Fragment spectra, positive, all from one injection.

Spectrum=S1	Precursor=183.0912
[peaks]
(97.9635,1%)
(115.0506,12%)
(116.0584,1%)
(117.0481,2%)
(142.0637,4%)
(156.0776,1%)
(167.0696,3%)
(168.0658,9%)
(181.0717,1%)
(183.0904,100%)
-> Ion formula probably C12H11N2+. This scan alone may not settle the call. Retention time: 2.9 min.

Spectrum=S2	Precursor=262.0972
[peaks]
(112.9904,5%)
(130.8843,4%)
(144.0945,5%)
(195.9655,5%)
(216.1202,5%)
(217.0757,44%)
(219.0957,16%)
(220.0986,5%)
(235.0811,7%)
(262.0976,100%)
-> Likely formula C16H11N3O ([M+H]+, ion C16H12N3O+). Retention time: 2.9 min.

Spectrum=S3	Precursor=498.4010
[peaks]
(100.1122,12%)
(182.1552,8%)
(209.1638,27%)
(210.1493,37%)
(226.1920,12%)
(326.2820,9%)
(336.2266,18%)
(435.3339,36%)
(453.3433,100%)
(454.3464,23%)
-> Ion formula probably C25H56NO8+. This spectrum alone may not be enough to confirm it. Retention time: 3.2 min.
Annotated peaks: 453.3433 = C23H49O8+ loss of C2H7N | 435.3339 = C23H47O7+ loss of C2H9NO | 210.1493 = C12H20NO2+ | 182.1552 = C11H20NO+

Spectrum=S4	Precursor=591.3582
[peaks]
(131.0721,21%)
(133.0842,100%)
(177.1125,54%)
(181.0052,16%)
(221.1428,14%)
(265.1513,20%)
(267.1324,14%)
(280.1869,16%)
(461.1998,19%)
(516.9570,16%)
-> Ion formula probably C26H55O14+. Much of the strong signal is not assigned to this ion. Retention time: 3.2 min.

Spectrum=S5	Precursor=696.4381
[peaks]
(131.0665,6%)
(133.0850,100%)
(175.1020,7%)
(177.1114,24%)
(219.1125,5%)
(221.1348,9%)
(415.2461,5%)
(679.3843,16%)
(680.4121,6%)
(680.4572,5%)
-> Likely HO-PEG15-OH, OCCOCCOCCOCCOCCOCCOCCOCCOCCOCCOCCOCCOCCOCCOCCO (C30H62O16, [M+NH4]+). Retention time: 3.4 min.
Ranked candidates for C30H62O16 [M+NH4]+: HO-PEG15-OH, OCCOCCOCCOCCOCCOCCOCCOCCOCCOCCOCCOCCOCCOCCOCCO (0.83) | something else (0.17)
Annotated peaks: 680.4121 = C29H62NO16+ loss of CH4 | 177.1114 = C8H17O4+ from *CCOCCOCCOCCO | 133.0850 = C6H13O3+ from *CCOCCOCCO

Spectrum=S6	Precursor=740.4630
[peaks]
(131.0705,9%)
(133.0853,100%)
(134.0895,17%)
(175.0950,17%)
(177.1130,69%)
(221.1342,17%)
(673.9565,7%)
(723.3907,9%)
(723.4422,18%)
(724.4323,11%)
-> Likely HO-PEG16-OH, OCCOCCOCCOCCOCCOCCOCCOCCOCCOCCOCCOCCOCCOCCOCCOCCO (C32H66O17, [M+NH4]+). Class: Organooxygen compounds. Retention time: 3.4 min.
Ranked candidates for C32H66O17 [M+NH4]+: HO-PEG16-OH, OCCOCCOCCOCCOCCOCCOCCOCCOCCOCCOCCOCCOCCOCCOCCOCCO (0.83) | something else (0.17)
Annotated peaks: 724.4323 = C31H66NO17+ loss of CH4 | 723.4422 = C32H67O17+ loss of NH3 | 221.1342 = C17H17+ | 177.1130 = C8H17O4+ from *CCOCCOCCOCCO | 133.0853 = C6H13O3+ from *CCOCCOCCO | 131.0705 = C6H11O3+

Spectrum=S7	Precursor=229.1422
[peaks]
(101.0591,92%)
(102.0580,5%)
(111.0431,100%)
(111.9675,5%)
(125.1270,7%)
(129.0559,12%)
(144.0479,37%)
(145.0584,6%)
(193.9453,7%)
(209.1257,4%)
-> Composition C12H21O4+; not identified further. This scan alone may not settle the call. Retention time: 4.6 min.
Ranked candidates for C12H20O4 [M+H]+: 1,8-dioxacyclotetradecane-2,7-dione, O=C1CCCCC(=O)OCCCCCCO1 (0.29) | C=CCCCCOC(=O)CCCCC(=O)O (in silico) (0.05) | 6-cyclohexyloxy-6-oxohexanoic acid, O=C(O)CCCCC(=O)OC1CCCCC1 (0.03) | something else (0.63)
Annotated peaks: 129.0559 = C6H9O3+ | 111.0431 = C6H7O2+ | 101.0591 = C5H9O2+

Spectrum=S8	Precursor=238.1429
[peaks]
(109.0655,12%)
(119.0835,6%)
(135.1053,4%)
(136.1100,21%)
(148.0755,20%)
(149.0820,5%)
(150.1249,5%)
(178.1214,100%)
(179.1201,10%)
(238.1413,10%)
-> Likely formula C13H19NO3 ([M+H]+, ion C13H20NO3+). Retention time: 4.7 min.

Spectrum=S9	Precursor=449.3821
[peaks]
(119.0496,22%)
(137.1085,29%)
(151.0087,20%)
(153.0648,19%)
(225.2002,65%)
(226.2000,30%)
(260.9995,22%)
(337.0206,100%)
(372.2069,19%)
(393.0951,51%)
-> By mass alone: 137.1085 C8H13N2+. No formula scored well. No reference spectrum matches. Retention time: 4.8 min.

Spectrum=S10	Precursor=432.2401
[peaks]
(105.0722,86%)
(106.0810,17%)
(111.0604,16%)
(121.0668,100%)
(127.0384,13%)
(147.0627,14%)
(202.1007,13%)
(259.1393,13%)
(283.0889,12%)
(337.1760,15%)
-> Composition C24H34NO6+; not identified further. This scan alone may not settle the call. Much of the strong signal is not assigned to this ion. Retention time: 5.0 min.

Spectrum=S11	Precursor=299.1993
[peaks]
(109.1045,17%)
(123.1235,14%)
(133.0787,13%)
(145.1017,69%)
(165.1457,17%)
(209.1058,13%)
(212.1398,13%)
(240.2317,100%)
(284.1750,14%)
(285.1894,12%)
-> Ion formula probably C20H27O2+. This scan alone may not settle the call. Much of the strong signal is not assigned to this ion. Retention time: 5.1 min.

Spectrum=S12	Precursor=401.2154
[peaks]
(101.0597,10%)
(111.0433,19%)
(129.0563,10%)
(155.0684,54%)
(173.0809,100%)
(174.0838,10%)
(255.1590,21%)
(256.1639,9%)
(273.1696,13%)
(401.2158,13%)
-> Ion formula probably C20H33O8+. Retention time: 5.5 min.
Annotated peaks: 401.2158 = C20H33O8+ precursor | 273.1696 = C14H25O5+ | 255.1590 = C14H23O4+ | 173.0809 = C8H13O4+ | 111.0433 = C6H7O2+ | 101.0597 = C5H9O2+

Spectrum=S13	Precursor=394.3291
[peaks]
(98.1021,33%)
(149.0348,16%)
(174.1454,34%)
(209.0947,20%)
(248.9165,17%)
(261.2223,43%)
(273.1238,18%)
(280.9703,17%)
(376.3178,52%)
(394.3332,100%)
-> Composition C24H44NO3+; not identified further. This scan alone may not settle the call. Much of the strong signal is not assigned to this ion. Retention time: 5.6 min.

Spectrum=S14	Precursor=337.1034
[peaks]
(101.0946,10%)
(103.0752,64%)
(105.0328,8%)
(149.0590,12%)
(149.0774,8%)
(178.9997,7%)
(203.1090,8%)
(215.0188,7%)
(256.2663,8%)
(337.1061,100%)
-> Ion formula probably C18H18NaO5+. This scan alone may not settle the call. Retention time: 5.6 min.
Annotated peaks: 337.1061 = C18H18NaO5+ precursor | 149.0590 = C9H9O2+ | 105.0328 = C7H5O+ | 103.0752 = C5H11O2+

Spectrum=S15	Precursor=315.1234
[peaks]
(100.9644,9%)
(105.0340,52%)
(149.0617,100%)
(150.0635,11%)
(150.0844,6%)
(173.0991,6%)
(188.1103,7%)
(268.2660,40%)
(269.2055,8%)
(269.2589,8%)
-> Ion formula probably C18H19O5+. Much of the strong signal is not assigned to this ion. Retention time: 5.6 min.

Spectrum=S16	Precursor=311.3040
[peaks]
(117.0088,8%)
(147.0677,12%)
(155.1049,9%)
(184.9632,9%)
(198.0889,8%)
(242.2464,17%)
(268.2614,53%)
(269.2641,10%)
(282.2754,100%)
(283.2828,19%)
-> Ion formula probably C19H39N2O+. This scan alone may not settle the call. Much of the strong signal is not assigned to this ion. Retention time: 5.7 min.

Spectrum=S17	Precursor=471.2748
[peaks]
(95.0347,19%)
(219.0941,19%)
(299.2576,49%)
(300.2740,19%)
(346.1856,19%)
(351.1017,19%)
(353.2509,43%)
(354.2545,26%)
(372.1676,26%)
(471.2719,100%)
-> Ion formula probably C27H36N4NaO2+. Another ion of the same compound would help confirm this. Retention time: 5.7 min.

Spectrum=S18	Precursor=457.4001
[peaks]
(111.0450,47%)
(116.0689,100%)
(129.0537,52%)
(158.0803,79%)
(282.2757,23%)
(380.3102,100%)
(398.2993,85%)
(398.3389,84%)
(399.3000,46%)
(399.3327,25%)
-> By mass alone: 111.0450 C6H7O2+. No formula scored well. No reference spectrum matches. Retention time: 6.0 min.

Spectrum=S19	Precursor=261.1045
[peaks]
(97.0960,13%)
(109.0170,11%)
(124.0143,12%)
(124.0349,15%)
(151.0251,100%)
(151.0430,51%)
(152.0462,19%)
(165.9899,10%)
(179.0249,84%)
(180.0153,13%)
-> Composition C14H17N2OS+; not identified further. This scan alone may not settle the call. Much of the strong signal is not assigned to this ion. Retention time: 6.1 min.

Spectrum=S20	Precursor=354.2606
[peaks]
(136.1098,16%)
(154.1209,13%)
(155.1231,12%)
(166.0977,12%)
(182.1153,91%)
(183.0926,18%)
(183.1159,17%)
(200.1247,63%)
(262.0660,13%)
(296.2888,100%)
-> Composition C20H36NO4+; not identified further. This scan alone may not settle the call. Much of the strong signal is not assigned to this ion. Retention time: 6.1 min.

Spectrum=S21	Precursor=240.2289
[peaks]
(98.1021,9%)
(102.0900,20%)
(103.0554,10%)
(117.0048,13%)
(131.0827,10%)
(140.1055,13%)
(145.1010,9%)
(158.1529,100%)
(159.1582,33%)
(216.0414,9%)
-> No formula scored well. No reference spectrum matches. Retention time: 6.1 min.

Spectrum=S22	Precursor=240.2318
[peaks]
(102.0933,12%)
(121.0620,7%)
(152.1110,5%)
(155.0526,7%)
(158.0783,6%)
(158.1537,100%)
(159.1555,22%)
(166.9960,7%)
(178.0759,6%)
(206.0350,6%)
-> Likely formula C15H29NO ([M+H]+, ion C15H30NO+). Retention time: 6.2 min.
Annotated peaks: 158.1537 = C9H20NO+ loss of C6H10

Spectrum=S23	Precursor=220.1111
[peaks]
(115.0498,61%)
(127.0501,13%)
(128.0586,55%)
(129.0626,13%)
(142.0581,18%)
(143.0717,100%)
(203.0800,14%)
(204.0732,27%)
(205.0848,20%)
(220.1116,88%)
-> Composition C16H14N+; not identified further. Much of the strong signal is not assigned to this ion. Retention time: 6.2 min.

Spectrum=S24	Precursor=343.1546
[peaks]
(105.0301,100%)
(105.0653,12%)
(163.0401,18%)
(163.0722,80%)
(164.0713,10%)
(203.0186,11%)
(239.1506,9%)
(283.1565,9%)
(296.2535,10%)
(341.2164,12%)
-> [M+H]+ of C20H22O5; best candidate, uncertain: Di(propylene glycol) dibenzoate, CC(COCC(C)OC(=O)c1ccccc1)OC(=O)c1ccccc1. Much of the strong signal is not assigned to this ion. Retention time: 6.3 min.

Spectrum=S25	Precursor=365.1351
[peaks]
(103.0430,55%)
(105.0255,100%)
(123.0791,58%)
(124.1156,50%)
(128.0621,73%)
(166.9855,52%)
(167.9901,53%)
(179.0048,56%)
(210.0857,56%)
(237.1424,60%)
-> Composition C20H22NaO5+; not identified further. Another ion of the same compound would help confirm this. Much of the strong signal is not assigned to this ion. Retention time: 6.3 min.

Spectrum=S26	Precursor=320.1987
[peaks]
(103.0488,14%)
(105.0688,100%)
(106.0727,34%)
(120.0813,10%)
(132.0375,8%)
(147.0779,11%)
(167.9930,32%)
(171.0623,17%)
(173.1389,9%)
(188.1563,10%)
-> Composition C22H26NO+; not identified further. This scan alone may not settle the call. Much of the strong signal is not assigned to this ion. Retention time: 6.8 min.

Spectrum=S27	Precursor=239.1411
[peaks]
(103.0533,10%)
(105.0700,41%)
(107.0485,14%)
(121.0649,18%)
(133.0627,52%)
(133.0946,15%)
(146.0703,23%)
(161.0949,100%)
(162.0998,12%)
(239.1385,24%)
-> Ion formula probably C17H19O+. This scan alone may not settle the call. Retention time: 6.8 min.

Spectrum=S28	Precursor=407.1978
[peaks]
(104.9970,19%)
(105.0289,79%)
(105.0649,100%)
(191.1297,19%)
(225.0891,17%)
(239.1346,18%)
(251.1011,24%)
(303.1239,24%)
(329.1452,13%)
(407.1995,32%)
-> Ion formula probably C29H27O2+. This scan alone may not settle the call. Much of the strong signal is not assigned to this ion. Retention time: 6.8 min.

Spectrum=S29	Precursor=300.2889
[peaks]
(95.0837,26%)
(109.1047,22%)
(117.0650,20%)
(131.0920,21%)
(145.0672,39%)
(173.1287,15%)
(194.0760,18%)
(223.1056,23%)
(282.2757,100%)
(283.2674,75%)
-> Composition C18H38NO2+; not identified further. Much of the strong signal is not assigned to this ion. Retention time: 6.9 min.

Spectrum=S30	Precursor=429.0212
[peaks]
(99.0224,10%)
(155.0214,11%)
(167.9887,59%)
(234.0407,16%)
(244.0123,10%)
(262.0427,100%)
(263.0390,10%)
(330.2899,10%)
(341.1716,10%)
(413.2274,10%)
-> Tentative formulas, best first: C10H15N4O11P2+ (score 0.12, explains 72%). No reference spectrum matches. Retention time: 7.0 min.

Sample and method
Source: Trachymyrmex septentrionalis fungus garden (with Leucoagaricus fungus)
Acquired on: maXis
Setting: North Carolina (colony collection site)
Latitude and longitude as deposited: 34.39 N, 79.00 W
Health: healthy
Method: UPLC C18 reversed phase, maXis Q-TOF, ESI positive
Extract: dichloromethane-methanol 2:1
Material: fungus garden
Title: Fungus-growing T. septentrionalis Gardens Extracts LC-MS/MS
